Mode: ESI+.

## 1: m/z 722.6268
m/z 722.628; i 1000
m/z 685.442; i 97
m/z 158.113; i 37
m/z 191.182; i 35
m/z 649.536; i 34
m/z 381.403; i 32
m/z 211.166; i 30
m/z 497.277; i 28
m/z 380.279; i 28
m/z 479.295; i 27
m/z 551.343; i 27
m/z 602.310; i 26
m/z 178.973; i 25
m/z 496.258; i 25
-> Ion formula C42H85NNaO6+; adduct and structure open. This ion alone may not settle the call. Retention 691 s.

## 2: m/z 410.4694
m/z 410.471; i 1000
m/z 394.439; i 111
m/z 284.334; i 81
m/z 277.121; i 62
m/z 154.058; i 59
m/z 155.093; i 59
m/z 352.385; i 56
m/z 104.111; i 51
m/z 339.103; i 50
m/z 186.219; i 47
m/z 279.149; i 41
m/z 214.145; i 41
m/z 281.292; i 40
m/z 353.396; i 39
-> Ion formula probably C28H60N+. This scan alone may not settle the call. Retention 708 s.

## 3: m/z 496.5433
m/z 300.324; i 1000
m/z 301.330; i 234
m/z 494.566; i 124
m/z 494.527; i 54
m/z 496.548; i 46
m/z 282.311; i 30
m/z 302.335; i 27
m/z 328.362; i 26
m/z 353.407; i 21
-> Ion formula C33H70NO+; adduct and structure open. This scan alone may not settle the call. Retention 722 s.

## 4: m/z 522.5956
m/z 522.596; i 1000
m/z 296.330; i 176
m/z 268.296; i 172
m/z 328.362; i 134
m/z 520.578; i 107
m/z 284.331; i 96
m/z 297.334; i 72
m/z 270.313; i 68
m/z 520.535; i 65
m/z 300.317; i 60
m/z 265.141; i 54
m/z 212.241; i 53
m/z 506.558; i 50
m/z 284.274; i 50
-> Ion formula probably C36H76N+. Retention 712 s.

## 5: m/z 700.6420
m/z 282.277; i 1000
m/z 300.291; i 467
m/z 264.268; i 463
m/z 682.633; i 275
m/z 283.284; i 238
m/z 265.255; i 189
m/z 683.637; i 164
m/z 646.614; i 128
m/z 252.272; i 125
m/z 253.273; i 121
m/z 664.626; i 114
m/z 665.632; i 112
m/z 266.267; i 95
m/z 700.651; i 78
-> Ion formula C42H86NO6+; adduct and structure open. This scan alone may not settle the call. Retention 691 s.

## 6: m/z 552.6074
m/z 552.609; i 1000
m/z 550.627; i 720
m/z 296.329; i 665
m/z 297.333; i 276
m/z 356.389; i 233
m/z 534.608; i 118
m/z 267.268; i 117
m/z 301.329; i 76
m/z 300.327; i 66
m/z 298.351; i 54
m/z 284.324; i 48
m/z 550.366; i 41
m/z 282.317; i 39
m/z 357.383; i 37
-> Ion formula probably C37H78NO+. Retention 711 s.

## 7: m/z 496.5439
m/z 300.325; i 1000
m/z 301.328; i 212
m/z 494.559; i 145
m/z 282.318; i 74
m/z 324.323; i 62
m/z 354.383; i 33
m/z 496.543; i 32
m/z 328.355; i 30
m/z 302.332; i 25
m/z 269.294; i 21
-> Ion formula C33H70NO+; adduct and structure open. This scan alone may not settle the call. Retention 724 s.

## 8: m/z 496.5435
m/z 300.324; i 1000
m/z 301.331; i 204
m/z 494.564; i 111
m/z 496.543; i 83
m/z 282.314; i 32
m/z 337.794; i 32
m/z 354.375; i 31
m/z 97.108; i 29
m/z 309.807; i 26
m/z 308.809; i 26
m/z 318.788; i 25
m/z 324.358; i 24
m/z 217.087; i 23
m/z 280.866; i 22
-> Ion formula C33H70NO+; adduct and structure open. This scan alone may not settle the call. Retention 726 s.

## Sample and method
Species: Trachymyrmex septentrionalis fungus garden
MS platform: maXis
Extract: dichloromethane:methanol 2:1
Time: day 4
Treatment: untreated (dry)
Material: fungus garden
Dataset: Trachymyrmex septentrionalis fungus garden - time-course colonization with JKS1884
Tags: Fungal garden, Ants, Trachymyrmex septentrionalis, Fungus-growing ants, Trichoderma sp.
